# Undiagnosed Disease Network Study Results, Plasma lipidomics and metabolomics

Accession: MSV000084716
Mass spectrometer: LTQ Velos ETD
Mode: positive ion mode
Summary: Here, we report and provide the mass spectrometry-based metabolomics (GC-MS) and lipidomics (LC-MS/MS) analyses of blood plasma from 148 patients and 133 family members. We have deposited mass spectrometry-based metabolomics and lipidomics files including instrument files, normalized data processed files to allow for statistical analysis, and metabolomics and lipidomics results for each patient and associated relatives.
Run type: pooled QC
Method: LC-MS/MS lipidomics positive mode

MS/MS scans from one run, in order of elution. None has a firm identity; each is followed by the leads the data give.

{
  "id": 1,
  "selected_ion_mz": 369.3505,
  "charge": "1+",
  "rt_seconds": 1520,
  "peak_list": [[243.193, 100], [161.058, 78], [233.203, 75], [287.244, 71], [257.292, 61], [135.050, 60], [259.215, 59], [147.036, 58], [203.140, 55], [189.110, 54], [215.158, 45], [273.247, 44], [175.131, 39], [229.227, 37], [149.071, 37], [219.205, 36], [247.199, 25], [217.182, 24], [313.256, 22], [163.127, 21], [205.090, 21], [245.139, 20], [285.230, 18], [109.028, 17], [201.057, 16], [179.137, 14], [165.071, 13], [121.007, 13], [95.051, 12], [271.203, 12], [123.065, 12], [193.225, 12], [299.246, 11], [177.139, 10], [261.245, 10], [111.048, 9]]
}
Tentative composition C27H45+. A better scan would help confirm this. Much of the strong signal is not assigned to this ion.

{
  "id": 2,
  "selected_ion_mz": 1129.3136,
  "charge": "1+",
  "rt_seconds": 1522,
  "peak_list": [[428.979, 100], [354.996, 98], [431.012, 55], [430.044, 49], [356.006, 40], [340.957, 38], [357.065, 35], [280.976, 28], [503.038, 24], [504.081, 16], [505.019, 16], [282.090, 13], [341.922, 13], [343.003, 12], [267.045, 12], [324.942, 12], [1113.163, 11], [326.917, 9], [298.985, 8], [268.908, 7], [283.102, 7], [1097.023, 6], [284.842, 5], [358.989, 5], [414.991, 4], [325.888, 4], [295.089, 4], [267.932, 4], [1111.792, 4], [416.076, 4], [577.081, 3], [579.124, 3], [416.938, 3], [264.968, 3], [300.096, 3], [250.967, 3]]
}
Likely siloxane background ion. A better scan would help confirm this.

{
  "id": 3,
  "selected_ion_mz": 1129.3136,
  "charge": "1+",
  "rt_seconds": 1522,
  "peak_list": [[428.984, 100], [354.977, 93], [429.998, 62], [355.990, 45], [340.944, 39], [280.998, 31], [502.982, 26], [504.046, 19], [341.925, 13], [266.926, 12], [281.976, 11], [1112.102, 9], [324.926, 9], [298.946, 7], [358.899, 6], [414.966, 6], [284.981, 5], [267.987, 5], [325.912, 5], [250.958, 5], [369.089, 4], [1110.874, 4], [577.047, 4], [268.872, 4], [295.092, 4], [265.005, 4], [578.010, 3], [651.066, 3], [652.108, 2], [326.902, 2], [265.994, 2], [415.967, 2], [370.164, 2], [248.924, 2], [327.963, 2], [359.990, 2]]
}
Likely siloxane background ion. A better scan would help confirm this.

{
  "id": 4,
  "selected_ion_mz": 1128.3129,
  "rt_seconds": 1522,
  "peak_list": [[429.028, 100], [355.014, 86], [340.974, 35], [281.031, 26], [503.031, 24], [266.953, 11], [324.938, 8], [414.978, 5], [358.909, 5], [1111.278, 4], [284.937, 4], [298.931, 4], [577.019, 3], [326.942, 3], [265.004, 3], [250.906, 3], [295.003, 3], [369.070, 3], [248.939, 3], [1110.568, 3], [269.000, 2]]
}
Likely siloxane background ion. A better scan would help confirm this.

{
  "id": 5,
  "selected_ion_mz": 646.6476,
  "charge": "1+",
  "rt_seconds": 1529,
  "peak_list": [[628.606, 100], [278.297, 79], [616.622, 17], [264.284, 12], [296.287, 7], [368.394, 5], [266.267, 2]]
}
Ion formula C43H84NO2+; adduct and structure open. A better scan would help confirm this. Much of the strong signal is not assigned to this ion.

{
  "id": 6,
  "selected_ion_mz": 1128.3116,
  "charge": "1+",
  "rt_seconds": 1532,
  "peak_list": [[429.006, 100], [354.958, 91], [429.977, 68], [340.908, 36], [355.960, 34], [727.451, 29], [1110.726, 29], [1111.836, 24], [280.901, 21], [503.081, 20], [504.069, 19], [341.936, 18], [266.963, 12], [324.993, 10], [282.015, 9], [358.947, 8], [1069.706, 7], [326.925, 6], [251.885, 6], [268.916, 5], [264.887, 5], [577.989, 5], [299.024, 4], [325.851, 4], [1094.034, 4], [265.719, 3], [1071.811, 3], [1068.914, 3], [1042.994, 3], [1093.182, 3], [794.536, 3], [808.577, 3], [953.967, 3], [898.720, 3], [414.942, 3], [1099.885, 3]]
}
Likely siloxane background ion. A better scan would help confirm this.

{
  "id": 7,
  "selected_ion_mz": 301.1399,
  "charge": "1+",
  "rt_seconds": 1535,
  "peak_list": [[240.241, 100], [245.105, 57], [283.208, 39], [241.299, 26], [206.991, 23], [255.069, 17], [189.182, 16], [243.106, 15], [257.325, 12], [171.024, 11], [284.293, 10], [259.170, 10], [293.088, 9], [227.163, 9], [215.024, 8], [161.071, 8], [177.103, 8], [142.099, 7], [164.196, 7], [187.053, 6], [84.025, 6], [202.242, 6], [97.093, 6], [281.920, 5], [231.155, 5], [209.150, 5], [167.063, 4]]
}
Tentative composition C16H22NaO4+. A better scan would help confirm this.

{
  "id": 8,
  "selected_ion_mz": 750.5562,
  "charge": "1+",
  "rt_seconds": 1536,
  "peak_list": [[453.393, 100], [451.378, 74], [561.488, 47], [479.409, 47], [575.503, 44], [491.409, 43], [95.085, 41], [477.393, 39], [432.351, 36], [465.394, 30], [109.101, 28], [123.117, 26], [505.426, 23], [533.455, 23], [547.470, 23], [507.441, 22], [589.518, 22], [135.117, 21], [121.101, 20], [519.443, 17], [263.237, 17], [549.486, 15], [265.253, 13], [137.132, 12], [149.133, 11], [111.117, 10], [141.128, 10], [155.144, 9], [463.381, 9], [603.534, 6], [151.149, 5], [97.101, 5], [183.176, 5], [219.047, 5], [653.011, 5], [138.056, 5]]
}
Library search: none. Tentative formulas, best first: C47H77NO4P+ (100% of fragment height). Fragments with one fitting formula: 149.133 C11H17+, 137.132 C10H17+, 135.117 C10H15+, 123.117 C9H15+, 121.101 C9H13+, 111.117 C8H15+, 109.101 C8H13+, 97.101 C7H13+, 95.085 C7H11+.

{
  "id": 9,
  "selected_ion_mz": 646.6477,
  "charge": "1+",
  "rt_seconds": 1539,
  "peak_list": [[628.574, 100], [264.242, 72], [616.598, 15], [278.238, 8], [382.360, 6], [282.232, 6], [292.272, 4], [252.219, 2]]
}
Tentative composition C43H84NO2+. A better scan would help confirm this. Much of the strong signal is not assigned to this ion.

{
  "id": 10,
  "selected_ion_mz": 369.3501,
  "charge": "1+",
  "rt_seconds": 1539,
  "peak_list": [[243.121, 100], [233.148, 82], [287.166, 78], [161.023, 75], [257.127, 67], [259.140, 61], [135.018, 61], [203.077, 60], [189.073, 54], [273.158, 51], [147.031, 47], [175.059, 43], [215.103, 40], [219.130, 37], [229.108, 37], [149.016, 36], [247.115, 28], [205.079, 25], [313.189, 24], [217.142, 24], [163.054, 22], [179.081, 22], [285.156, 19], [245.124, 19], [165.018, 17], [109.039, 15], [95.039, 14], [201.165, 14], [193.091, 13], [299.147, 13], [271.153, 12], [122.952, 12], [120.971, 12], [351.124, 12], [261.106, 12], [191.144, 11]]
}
Ion formula C27H45+; adduct and structure open. A better scan would help confirm this. Much of the strong signal is not assigned to this ion.

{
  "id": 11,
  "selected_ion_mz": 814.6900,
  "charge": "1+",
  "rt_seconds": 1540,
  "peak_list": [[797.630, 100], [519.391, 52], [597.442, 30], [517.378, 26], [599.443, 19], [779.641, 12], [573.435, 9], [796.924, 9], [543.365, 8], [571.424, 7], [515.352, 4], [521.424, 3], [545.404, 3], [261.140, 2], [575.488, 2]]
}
Tentative composition C51H92NO6+. Much of the strong signal is not assigned to this ion.

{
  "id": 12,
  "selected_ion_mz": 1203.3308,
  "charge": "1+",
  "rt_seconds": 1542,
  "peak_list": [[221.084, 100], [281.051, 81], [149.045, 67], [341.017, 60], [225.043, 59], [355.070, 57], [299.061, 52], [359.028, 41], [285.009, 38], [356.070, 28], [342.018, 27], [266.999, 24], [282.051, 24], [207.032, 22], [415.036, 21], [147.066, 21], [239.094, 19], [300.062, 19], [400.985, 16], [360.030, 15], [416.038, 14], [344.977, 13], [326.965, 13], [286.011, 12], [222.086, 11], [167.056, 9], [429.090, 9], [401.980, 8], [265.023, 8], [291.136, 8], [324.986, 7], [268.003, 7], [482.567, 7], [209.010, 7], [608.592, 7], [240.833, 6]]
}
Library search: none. No confident formula. Fragments with one fitting formula: 167.056 C6H7N4O2+, 149.045 C5H9O5+.

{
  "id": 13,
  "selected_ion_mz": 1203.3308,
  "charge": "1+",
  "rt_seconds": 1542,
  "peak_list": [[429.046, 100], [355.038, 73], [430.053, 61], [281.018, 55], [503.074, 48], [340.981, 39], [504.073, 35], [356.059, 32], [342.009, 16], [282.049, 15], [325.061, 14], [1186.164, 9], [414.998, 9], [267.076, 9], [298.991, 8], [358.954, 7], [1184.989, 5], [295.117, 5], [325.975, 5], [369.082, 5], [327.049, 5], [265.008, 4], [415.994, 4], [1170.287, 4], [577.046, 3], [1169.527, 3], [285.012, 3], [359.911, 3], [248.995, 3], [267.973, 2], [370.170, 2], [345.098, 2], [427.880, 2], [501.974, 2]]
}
Likely siloxane background ion. A better scan would help confirm this.

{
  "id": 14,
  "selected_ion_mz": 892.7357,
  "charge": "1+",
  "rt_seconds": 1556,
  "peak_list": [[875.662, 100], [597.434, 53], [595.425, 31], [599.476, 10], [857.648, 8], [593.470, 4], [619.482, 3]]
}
Tentative composition C57H98NO6+. A better scan would help confirm this. Much of the strong signal is not assigned to this ion.

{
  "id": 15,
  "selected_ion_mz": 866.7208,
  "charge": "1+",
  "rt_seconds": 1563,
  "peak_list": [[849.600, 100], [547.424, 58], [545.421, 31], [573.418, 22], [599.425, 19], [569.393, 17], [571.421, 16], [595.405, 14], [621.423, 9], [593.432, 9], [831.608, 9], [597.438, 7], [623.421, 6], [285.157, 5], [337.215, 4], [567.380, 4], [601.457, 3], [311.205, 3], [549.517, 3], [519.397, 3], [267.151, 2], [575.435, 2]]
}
Tentative composition C55H96NO6+. Much of the strong signal is not assigned to this ion.

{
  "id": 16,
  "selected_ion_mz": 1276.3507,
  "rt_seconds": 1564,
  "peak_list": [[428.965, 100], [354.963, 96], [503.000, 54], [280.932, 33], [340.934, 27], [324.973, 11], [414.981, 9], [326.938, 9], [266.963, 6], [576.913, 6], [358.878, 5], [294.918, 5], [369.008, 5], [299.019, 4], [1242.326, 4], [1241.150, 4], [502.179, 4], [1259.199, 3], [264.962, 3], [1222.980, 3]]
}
Likely siloxane background ion. A better scan would help confirm this.
